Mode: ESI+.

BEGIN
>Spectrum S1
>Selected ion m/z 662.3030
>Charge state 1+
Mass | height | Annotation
155.0701 | 1000 | 
217.1068 | 984 | 
219.0762 | 961 | C11H11N2O3+
149.0709 | 736 | C8H9N2O+
365.1702 | 620 | 
193.0970 | 565 | C10H13N2O2+
645.2759 | 521 | C31H41N4O11+
259.1074 | 496 | C14H15N2O3+
173.0808 | 465 | 
281.1129 | 318 | C13H17N2O5+
89.0602 | 291 | C4H9O2+
107.0705 | 280 | C4H11O3+
323.1130 | 278 | 
111.0443 | 277 | C6H7O2+
646.2788 | 237 | 
103.0757 | 205 | C5H11O2+
342.1149 | 161 | 
366.1736 | 157 | 
261.1330 | 153 | 
213.1021 | 133 | C13H13N2O+
175.0862 | 126 | 
255.1336 | 125 | C12H19N2O4+
220.0795 | 124 | 
218.1102 | 118 | 
175.0502 | 115 | C9H7N2O2+
539.2144 | 107 | 
87.0445 | 102 | C4H7O2+
323.1693 | 100 | 
END
Best ion formula, uncertain: C31H44N5O11+. Retention time: 285 s.

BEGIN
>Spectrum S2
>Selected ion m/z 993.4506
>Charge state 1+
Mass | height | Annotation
993.4500 | 1000 | precursor
155.0701 | 84 | 
219.0762 | 60 | 
173.0807 | 34 | C8H13O4+
217.1067 | 29 | 
261.1330 | 23 | 
89.0602 | 17 | C4H9O2+
689.2990 | 17 | 
543.2419 | 16 | 
473.1987 | 14 | 
111.0443 | 14 | C6H7O2+
759.3353 | 12 | 
435.1743 | 11 | 
133.0861 | 11 | 
905.3945 | 9 | 
325.1390 | 9 | C18H22NaO4+
977.4762 | 8 | 
433.2072 | 8 | 
906.3997 | 8 | 
263.1034 | 8 | C16H16NaO2+
199.0994 | 6 | 
137.0616 | 6 | C8H9O2+
651.2909 | 6 | 
544.2556 | 6 | 
305.1642 | 6 | 
690.3168 | 6 | 
389.1885 | 5 | 
END
C44H74NaO23+; most likely C44H74O23 as [M+Na]+. No structure assigned. This ion alone may not settle the call. Retention time: 285 s.

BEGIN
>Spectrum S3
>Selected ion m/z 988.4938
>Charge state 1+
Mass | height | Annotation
155.0702 | 1000 | 
217.1068 | 379 | C10H17O5+
173.0807 | 282 | C8H13O4+
433.2064 | 260 | C20H33O10+
649.3060 | 152 | C30H49O15+
111.0443 | 149 | C6H7O2+
261.1329 | 129 | C12H21O6+
389.1801 | 79 | C18H29O9+
156.0735 | 79 | 
865.4042 | 60 | 
434.2094 | 59 | 
83.0496 | 51 | C5H7O+
650.3088 | 50 | 
477.2323 | 49 | 
129.0547 | 44 | C6H9O3+
218.1103 | 43 | 
END
C44H78NO23+; most likely C44H74O23 as [M+NH4]+. No structure assigned. Retention time: 286 s.

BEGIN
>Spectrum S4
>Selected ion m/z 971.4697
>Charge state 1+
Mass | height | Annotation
155.0702 | 1000 | 
217.1069 | 393 | C10H17O5+
173.0808 | 302 | C8H13O4+
433.2065 | 238 | C20H33O10+
111.0443 | 150 | C6H7O2+
261.1330 | 125 | C12H21O6+
649.3066 | 110 | C30H49O15+
156.0735 | 96 | 
389.1801 | 72 | C18H29O9+
83.0496 | 61 | C5H7O+
434.2092 | 54 | 
129.0547 | 52 | C6H9O3+
650.3091 | 45 | 
865.4065 | 43 | C40H65O20+
127.0755 | 42 | C7H11O2+
END
Best ion formula, uncertain: C44H75O23+. This ion alone may not settle the call. Retention time: 287 s.

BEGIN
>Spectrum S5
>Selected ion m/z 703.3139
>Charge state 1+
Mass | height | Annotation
703.3216 | 1000 | precursor
155.0701 | 121 | 
103.0769 | 76 | C5H11O2+
89.0611 | 51 | C4H9O2+
173.0807 | 43 | C8H13O4+
219.0800 | 39 | 
217.1101 | 35 | 
111.0456 | 34 | C6H7O2+
147.1035 | 28 | C7H15O3+
149.0729 | 24 | 
133.0877 | 24 | 
369.1545 | 23 | 
368.1510 | 21 | 
87.0452 | 13 | C4H7O2+
368.6526 | 11 | 
101.0611 | 10 | C5H9O2+
129.0557 | 9 | C6H9O3+
177.1140 | 9 | C8H17O4+
193.0995 | 9 | 
376.1363 | 8 | 
113.0611 | 8 | C6H9O2+
83.0502 | 7 | C5H7O+
156.0754 | 7 | 
183.1556 | 7 | 
525.3257 | 6 | C25H49O11+
100.0533 | 6 | 
251.0850 | 6 | 
131.1082 | 6 | C7H15O2+
END
C31H52NaO16+; most likely C31H52O16 as [M+Na]+. No structure assigned. This ion alone may not settle the call. Retention time: 287 s.

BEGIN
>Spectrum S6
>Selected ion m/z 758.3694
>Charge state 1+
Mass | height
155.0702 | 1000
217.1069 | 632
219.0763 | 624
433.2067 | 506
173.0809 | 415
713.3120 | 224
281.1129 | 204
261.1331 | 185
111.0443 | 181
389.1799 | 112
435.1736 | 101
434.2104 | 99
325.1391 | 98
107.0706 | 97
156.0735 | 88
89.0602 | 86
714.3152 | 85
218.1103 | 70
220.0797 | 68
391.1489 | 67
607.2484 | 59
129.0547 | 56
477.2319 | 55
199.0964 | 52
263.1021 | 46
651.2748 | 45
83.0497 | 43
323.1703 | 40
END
Mass differences fit C2H7N to 713.3120. Low-mass fragments fit 107.0706 C4H11O3+, 89.0602 C4H9O2+. No confident formula. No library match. Retention time: 289 s.

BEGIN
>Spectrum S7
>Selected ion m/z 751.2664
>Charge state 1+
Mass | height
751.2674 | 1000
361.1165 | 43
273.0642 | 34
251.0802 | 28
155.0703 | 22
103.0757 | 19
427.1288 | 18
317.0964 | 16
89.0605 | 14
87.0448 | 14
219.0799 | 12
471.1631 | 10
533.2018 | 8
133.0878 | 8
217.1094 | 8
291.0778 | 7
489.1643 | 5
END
Low-mass fragments fit 89.0605 C4H9O2+, 87.0448 C4H7O2+. No confident formula. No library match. Retention time: 289 s.

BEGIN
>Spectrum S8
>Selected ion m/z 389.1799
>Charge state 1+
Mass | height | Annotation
155.0701 | 1000 | 
389.1801 | 423 | precursor
173.0807 | 328 | C8H13O4+
217.1068 | 187 | C10H17O5+
111.0443 | 162 | C6H7O2+
149.0233 | 110 | C8H5O3+
156.0735 | 101 | 
83.0497 | 77 | C5H7O+
129.0547 | 66 | C6H9O3+
127.0754 | 56 | C7H11O2+
345.1540 | 52 | C16H25O8+
261.1330 | 42 | C12H21O6+
END
[M+H]+ of C18H28O9; best candidate, uncertain: 1,4,7,14,17-pentaoxacyclotricosane-8,13,18,23-tetrone, O=C1CCCCC(=O)OCCOC(=O)CCCCC(=O)OCCOCCO1. Retention time: 290 s.
Ranked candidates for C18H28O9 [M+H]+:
- 1,4,7,14,17-pentaoxacyclotricosane-8,13,18,23-tetrone, O=C1CCCCC(=O)OCCOC(=O)CCCCC(=O)OCCOCCO1, p=0.65
- none of these, p=0.35

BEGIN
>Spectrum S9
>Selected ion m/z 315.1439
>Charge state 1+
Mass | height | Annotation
155.0702 | 1000 | 
99.0444 | 387 | C5H7O2+
315.1433 | 215 | precursor
156.0735 | 89 | 
83.0497 | 82 | C5H7O+
111.0443 | 82 | C6H7O2+
127.0754 | 81 | C7H11O2+
113.0600 | 46 | C6H9O2+
271.1172 | 45 | C13H19O6+
END
Best ion formula, uncertain: C15H23O7+. This ion alone may not settle the call. Retention time: 291 s.

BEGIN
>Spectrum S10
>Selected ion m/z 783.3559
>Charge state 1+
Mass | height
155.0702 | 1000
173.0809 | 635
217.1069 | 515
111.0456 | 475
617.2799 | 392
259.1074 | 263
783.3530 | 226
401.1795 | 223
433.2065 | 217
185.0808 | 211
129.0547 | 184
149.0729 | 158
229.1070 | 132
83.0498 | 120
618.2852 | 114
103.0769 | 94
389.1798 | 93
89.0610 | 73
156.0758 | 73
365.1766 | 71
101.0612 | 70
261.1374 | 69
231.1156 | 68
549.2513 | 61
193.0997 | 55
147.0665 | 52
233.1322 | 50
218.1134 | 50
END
Low-mass fragments fit 111.0456 C6H7O2+, 103.0769 C5H11O2+, 101.0612 C5H9O2+, 89.0610 C4H9O2+. No confident formula. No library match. Retention time: 291 s.

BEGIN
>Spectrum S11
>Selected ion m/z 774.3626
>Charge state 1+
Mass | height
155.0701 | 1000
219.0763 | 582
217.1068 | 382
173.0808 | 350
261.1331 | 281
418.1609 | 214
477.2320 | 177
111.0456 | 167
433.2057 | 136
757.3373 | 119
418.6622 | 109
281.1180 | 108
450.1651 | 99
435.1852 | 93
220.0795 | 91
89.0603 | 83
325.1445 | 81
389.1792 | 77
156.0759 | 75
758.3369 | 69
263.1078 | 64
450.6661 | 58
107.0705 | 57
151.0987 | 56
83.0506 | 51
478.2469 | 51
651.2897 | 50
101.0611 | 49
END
Mass differences fit NH3 to 757.3373. Low-mass fragments fit 111.0456 C6H7O2+, 107.0705 C4H11O3+, 89.0603 C4H9O2+, 83.0506 C5H7O+. No confident formula. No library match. Retention time: 292 s.

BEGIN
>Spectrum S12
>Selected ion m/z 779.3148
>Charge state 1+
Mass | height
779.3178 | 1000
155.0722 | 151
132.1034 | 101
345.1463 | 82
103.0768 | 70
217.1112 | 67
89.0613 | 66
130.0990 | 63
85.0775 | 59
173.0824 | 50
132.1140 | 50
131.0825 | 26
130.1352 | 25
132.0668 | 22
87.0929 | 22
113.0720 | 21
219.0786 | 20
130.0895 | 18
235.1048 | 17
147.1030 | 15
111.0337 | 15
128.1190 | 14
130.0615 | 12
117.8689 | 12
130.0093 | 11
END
Low-mass fragments fit 132.1140 C5H14N3O+, 132.1034 C6H14NO2+, 130.1352 C6H16N3+, 113.0720 C5H9N2O+, 103.0768 C5H11O2+, 89.0613 C4H9O2+, 87.0929 C4H11N2+, 85.0775 C4H9N2+. No confident formula. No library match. Retention time: 292 s.

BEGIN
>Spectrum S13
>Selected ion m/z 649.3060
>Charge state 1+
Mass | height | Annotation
155.0701 | 1000 | 
156.0734 | 393 | 
217.1068 | 302 | C10H17O5+
173.0807 | 240 | C8H13O4+
111.0443 | 176 | C6H7O2+
218.1102 | 162 | 
174.0840 | 99 | 
157.0750 | 73 | 
83.0496 | 73 | C5H7O+
606.2832 | 55 | 
112.0476 | 48 | 
127.0754 | 47 | C7H11O2+
219.1121 | 43 | 
END
Best ion formula, uncertain: C30H49O15+. Retention time: 293 s.
Ranked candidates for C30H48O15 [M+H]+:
- O=C1CCCCC(=O)OCCOCCOC(=O)CCCCC(=O)OCCOCCOC(=O)CCCCC(=O)OCCOCCO1 (in silico), p=0.22
- none of these, p=0.78

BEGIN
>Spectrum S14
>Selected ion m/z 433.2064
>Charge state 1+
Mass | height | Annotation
155.0701 | 1000 | 
433.2063 | 306 | precursor
173.0807 | 216 | C8H13O4+
111.0443 | 165 | C6H7O2+
217.1068 | 151 | C10H17O5+
156.0734 | 97 | 
83.0496 | 74 | C5H7O+
389.1800 | 74 | C18H29O9+
127.0754 | 45 | C7H11O2+
END
[M+H]+ of C20H32O10; best candidate, uncertain: 1,4,7,14,17,20-hexaoxacyclohexacosane-8,13,21,26-tetrone, O=C1CCCCC(=O)OCCOCCOC(=O)CCCCC(=O)OCCOCCO1. Class: Carboxylic acids and derivatives. Retention time: 294 s.
Ranked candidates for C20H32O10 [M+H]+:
- 1,4,7,14,17,20-hexaoxacyclohexacosane-8,13,21,26-tetrone, O=C1CCCCC(=O)OCCOCCOC(=O)CCCCC(=O)OCCOCCO1, p=0.67
- none of these, p=0.33

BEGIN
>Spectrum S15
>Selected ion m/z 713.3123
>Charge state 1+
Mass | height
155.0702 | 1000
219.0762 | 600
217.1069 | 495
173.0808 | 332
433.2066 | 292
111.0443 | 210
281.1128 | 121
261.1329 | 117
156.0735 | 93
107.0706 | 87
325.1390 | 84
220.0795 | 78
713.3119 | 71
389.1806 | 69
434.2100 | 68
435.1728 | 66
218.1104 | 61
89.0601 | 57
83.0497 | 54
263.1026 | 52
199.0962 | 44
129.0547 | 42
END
Low-mass fragments fit 107.0706 C4H11O3+, 89.0601 C4H9O2+. No confident formula. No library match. Retention time: 294 s.

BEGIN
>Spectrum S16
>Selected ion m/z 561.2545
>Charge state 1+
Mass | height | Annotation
173.0807 | 1000 | C8H13O4+
155.0701 | 957 | 
217.1068 | 326 | C10H17O5+
111.0443 | 210 | C6H7O2+
561.2536 | 144 | precursor
174.0840 | 100 | 
156.0734 | 92 | 
83.0497 | 87 | C5H7O+
129.0546 | 74 | C6H9O3+
101.0600 | 49 | C5H9O2+
127.0755 | 48 | C7H11O2+
218.1101 | 41 | 
389.1798 | 41 | C18H29O9+
END
Best ion formula, uncertain: C26H41O13+. This ion alone may not settle the call. Retention time: 295 s.

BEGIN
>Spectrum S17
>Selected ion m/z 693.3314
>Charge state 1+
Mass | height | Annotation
155.0701 | 1000 | 
217.1068 | 289 | C10H17O5+
173.0807 | 272 | C8H13O4+
111.0443 | 163 | C6H7O2+
693.3320 | 98 | precursor
156.0734 | 97 | 
261.1329 | 75 | C12H21O6+
649.3056 | 72 | C30H49O15+
83.0497 | 59 | C5H7O+
433.2065 | 50 | C20H33O10+
127.0754 | 47 | C7H11O2+
389.1799 | 47 | C18H29O9+
END
C32H53O16+; most likely C32H52O16 as [M+H]+. No structure assigned. Retention time: 296 s.

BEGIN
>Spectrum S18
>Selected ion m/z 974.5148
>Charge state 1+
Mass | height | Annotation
155.0701 | 1000 | 
173.0807 | 361 | C8H13O4+
217.1068 | 288 | C10H17O5+
89.0601 | 167 | C4H9O2+
111.0443 | 164 | C6H7O2+
261.1328 | 113 | C12H21O6+
156.0734 | 83 | 
133.0859 | 83 | 
137.0596 | 74 | C8H9O2+
433.2063 | 71 | 
199.0963 | 65 | C10H15O4+
389.1799 | 62 | C18H29O9+
83.0496 | 60 | C5H7O+
127.0754 | 45 | C7H11O2+
129.0546 | 45 | C6H9O3+
181.0856 | 41 | C10H13O3+
END
Best ion formula, uncertain: C44H80NO22+. Retention time: 298 s.

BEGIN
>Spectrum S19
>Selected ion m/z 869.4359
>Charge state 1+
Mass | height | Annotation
155.0701 | 1000 | 
173.0807 | 335 | C8H13O4+
217.1068 | 286 | C10H17O5+
111.0443 | 167 | C6H7O2+
89.0602 | 121 | C4H9O2+
261.1329 | 92 | C12H21O6+
156.0734 | 85 | 
83.0497 | 70 | C5H7O+
433.2064 | 69 | C20H33O10+
389.1801 | 58 | C18H29O9+
133.0859 | 57 | 
137.0596 | 54 | C8H9O2+
199.0963 | 50 | C10H15O4+
127.0754 | 49 | C7H11O2+
129.0546 | 47 | C6H9O3+
END
Best ion formula, uncertain: C40H69O20+. This ion alone may not settle the call. Retention time: 298 s.

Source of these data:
Organism or sample type: Homo sapiens
Acquired on: Q Exactive
Study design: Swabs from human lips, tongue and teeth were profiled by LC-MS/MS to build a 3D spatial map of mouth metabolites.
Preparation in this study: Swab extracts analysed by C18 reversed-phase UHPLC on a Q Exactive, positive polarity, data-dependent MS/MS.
Method: C18 RP-UHPLC, Q Exactive, positive mode
Material: mouth swab
Title: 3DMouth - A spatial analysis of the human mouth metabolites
Keywords: Human, Swab, Mouth, Teeth
